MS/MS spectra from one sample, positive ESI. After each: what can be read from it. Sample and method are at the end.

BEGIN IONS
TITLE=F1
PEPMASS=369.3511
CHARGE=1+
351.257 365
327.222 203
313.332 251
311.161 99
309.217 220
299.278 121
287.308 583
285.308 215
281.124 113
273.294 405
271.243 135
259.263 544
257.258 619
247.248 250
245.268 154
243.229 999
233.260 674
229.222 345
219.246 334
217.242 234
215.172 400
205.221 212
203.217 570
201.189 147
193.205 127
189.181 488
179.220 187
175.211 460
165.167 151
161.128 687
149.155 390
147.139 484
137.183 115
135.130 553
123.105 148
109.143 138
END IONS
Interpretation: Tentative composition C27H45+. A better scan would help confirm this. RT = 25.8 min

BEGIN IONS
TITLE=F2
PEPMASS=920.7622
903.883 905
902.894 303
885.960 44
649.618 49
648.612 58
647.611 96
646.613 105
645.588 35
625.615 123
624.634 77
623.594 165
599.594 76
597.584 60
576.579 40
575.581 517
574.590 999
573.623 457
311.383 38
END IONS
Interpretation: Tentative composition C59H100NO6+. What was isolated is the M+2 isotope of that ion. RT = 26.6 min

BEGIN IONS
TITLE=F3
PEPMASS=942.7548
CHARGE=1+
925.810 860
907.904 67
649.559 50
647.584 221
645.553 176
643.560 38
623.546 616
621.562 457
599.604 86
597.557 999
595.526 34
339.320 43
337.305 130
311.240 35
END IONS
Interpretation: Tentative composition C61H100NO6+. RT = 26.2 min

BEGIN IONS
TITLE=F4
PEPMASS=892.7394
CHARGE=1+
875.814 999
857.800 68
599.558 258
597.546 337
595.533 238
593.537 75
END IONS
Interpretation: Tentative composition C57H98NO6+. Much of the strong signal is not assigned to this ion. RT = 26.2 min

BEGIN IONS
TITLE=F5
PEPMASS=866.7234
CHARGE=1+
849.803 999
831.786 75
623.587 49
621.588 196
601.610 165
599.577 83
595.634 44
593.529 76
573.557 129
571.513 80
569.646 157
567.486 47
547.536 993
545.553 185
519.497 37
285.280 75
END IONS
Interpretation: Tentative composition C55H96NO6+. RT = 26.3 min

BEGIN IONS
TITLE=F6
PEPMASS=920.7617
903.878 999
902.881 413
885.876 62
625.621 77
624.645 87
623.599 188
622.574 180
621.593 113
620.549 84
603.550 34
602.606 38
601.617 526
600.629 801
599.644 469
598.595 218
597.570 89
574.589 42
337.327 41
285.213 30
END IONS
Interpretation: Tentative composition C59H100NO6+. What was isolated is the M+2 isotope of that ion. RT = 26.4 min

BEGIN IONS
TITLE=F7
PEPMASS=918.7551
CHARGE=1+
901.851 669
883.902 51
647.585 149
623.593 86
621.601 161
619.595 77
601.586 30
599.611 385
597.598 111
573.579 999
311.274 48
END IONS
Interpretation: Tentative composition C59H100NO6+. RT = 26.5 min

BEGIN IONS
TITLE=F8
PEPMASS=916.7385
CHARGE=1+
899.806 863
898.919 50
881.785 85
671.547 53
649.557 57 C44H73O3+
647.567 46
645.525 45
643.519 160 C40H69NO5+•
623.544 201 C45H69N+•
621.522 32
617.530 37
599.530 46
597.512 881
595.504 292
573.516 83
571.497 999 C37H65NO3+•
569.445 46
313.290 184 C23H37+
311.240 52
293.209 38
285.227 100
267.214 36
END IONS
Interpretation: Tentative composition C59H98NO6+. Likely class: Glycerolipids. Confidence 0.79. RT = 26.3 min

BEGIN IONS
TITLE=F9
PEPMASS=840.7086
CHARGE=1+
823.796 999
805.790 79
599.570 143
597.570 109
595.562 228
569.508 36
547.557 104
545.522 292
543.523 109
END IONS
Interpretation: Tentative composition C53H94NO6+. A better scan would help confirm this. Much of the strong signal is not assigned to this ion. RT = 25.9 min

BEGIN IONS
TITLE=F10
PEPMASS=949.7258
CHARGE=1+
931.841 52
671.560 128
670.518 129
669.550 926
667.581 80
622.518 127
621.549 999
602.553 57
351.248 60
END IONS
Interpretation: The ion is C61H98NaO6+. A better scan would help confirm this. RT = 26.5 min

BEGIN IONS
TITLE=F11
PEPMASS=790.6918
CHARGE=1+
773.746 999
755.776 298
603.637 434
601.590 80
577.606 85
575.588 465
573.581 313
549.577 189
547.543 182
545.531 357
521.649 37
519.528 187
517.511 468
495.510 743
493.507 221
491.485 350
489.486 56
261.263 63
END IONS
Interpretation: The ion is C49H92NO6+. A better scan would help confirm this. RT = 26.3 min

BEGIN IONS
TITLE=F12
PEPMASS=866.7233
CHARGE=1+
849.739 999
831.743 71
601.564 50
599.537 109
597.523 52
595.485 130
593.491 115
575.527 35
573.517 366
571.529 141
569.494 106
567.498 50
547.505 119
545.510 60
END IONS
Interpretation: The ion is C55H96NO6+. A better scan would help confirm this. RT = 26.1 min

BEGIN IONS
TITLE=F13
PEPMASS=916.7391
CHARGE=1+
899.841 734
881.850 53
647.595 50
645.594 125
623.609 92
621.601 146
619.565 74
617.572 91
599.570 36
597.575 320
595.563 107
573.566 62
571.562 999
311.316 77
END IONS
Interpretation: Tentative composition C59H98NO6+. RT = 26.1 min

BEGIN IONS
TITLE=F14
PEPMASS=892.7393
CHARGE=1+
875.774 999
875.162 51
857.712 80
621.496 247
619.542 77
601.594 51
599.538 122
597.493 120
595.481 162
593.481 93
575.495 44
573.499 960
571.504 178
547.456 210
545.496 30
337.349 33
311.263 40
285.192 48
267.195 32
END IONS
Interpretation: Tentative composition C57H98NO6+. RT = 26.3 min

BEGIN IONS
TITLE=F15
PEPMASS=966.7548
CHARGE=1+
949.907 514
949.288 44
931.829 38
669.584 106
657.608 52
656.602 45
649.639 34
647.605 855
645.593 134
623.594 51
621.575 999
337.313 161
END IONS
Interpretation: Tentative composition C63H100NO6+. RT = 25.9 min

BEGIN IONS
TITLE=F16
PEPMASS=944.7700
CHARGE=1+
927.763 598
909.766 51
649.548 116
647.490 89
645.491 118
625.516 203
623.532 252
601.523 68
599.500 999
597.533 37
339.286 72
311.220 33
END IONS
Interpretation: Tentative composition C61H102NO6+. A better scan would help confirm this. RT = 26.7 min

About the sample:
Organism: Homo sapiens
Instrument: LTQ Velos ETD
This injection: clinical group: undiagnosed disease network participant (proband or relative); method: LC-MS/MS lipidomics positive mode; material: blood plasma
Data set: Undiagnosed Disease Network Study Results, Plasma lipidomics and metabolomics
